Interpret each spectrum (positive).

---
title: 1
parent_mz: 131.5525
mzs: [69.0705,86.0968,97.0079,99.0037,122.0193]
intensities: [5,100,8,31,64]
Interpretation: Not annotated. tR 413 s.

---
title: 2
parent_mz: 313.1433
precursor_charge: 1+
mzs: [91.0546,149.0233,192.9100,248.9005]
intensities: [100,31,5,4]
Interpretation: Likely Benzyl butyl phthalate, CCCCOC(=O)c1ccccc1C(=O)OCc1ccccc1 or a close isomer (C19H20O4, [M+H]+). Estimated probability 0.84. tR 422 s.
Candidates for C19H20O4 [M+H]+, with the chance of each: Benzyl butyl phthalate, CCCCOC(=O)c1ccccc1C(=O)OCc1ccccc1 0.84 | other 0.16
Assigned peaks: 149.0233 = C8H5O3+ | 91.0546 = C7H7+

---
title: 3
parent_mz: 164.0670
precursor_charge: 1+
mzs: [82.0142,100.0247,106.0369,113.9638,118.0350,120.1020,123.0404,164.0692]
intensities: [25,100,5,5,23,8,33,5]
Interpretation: Likely magnesium adduct ion: MgC6H10N3O+. Estimated probability 0.56. tR 429 s.

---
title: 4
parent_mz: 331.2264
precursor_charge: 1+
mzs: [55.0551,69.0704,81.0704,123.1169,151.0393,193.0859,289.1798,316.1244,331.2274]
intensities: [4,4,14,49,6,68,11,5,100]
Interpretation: Tentatively Cryptojaponol, COc1c(C(C)C)cc2c(c1O)C1(C)CCCC(C)(C)C1CC2=O or a related isomer (C21H30O3, [M+H]+). Estimated probability 0.50. tR 430 s.
Assigned peaks: 331.2274 = C21H31O3+ (precursor) | 289.1798 = C18H25O3+ | 193.0859 = C11H13O3+ | 151.0393 = C8H7O3+ | 123.1169 = C9H15+ | 81.0704 = C6H9+ | 69.0704 = C5H9+ | 55.0551 = C4H7+

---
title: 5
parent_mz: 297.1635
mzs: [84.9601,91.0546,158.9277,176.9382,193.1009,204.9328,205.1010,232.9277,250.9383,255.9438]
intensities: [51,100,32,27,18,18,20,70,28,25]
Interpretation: The ion is C23H21+. This scan alone may not settle the call. Some main peaks are unassigned, so the spectrum may be mixed. tR 413 s.

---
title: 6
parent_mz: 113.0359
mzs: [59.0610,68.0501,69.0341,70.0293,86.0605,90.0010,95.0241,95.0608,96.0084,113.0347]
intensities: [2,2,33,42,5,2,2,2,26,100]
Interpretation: [M+H]+ of C4H4N2O2; best candidate, uncertain: Uracil, O=c1cc[nH]c(=O)[nH]1. Estimated probability 0.52. tR 415 s.
Candidates for C4H4N2O2 [M+H]+, with the chance of each: Uracil, O=c1cc[nH]c(=O)[nH]1 0.52 | other 0.48
Assigned peaks: 113.0347 = C4H5N2O2+ (precursor) | 96.0084 = C4H2NO2+ | 95.0241 = C4H3N2O+ | 70.0293 = C3H4NO+

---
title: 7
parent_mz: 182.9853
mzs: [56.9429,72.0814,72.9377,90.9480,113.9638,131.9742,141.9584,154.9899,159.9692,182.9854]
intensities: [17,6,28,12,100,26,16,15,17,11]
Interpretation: Reads as inorganic or metal-containing ion. Estimated probability 0.80. tR 422 s.

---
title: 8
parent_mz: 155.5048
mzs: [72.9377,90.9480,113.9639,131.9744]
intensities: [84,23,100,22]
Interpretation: Reads as inorganic or metal-containing ion. Estimated probability 0.80. tR 430 s.

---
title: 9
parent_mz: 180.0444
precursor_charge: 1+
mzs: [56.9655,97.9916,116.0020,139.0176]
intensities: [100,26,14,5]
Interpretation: Likely calcium adduct ion: CaC6H10N3O+. Estimated probability 0.90. tR 422 s.

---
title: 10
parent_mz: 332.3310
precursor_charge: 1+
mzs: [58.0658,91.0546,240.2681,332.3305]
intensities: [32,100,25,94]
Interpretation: Likely Benzyl-dimethyl-tetradecylammonium, CCCCCCCCCCCCCC[N+](C)(C)Cc1ccccc1 or a close isomer (C23H42N, [M]+). Estimated probability 0.80. tR 419 s.
Candidates for C23H42N [M]+, with the chance of each: Benzyl-dimethyl-tetradecylammonium, CCCCCCCCCCCCCC[N+](C)(C)Cc1ccccc1 0.80 | other 0.20
Assigned peaks: 332.3305 = C23H42N+ (precursor) | 240.2681 = C16H34N+ | 91.0546 = C7H7+ | 58.0658 = C3H8N+

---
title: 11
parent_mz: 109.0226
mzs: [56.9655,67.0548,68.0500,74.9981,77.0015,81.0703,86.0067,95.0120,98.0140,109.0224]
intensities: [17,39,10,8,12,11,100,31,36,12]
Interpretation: Not annotated. tR 423 s.

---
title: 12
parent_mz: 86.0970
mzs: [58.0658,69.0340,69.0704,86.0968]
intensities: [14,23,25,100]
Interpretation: C5H12N+; most likely C5H11N as [M+H]+. No structure assigned. Estimated probability 0.90. tR 429 s.
Candidates for C5H11N [M+H]+, with the chance of each: Piperidine, C1CCNCC1 0.41 | 3-methylbutan-1-imine, CC(C)CC=N 0.10 | 2-methylbutan-1-imine, CCC(C)C=N 0.04 | other 0.45
Assigned peaks: 86.0968 = C5H12N+ (precursor) | 69.0704 = C5H9+ | 58.0658 = C3H8N+

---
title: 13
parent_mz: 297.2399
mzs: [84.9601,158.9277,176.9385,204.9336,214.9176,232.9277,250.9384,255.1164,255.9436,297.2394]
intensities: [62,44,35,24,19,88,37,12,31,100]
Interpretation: Reads as inorganic or metal-containing ion. Estimated probability 0.80. tR 430 s.

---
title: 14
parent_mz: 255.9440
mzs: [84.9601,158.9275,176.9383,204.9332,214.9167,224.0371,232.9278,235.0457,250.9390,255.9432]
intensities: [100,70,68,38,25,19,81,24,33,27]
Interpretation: Reads as inorganic or metal-containing ion. Estimated probability 0.80. tR 414 s.

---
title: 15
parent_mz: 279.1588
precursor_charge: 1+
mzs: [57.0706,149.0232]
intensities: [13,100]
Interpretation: Tentatively Dibutyl phthalate, CCCCOC(=O)c1ccccc1C(=O)OCCCC or a related isomer (C16H22O4, [M+H]+). Estimated probability 0.66. tR 418 s.
Candidates for C16H22O4 [M+H]+, with the chance of each: Dibutyl phthalate, CCCCOC(=O)c1ccccc1C(=O)OCCCC 0.66 | Diisobutyl phthalate, CC(C)COC(=O)c1ccccc1C(=O)OCC(C)C 0.08 | other 0.26
Assigned peaks: 149.0232 = C8H5O3+ | 57.0706 = C4H9+

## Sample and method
Instrument: Q Exactive Plus
Sample: material: backyard soil; extract: methanol/dichloromethane/ethyl acetate/acetonitrile 1:1:1:1; state: OK; setting: city: Oklahoma City; method: C18 reverse phase, positive mode, Q Exactive Plus
Study: Universtiy of Oklahoma USA soils 2019
Repository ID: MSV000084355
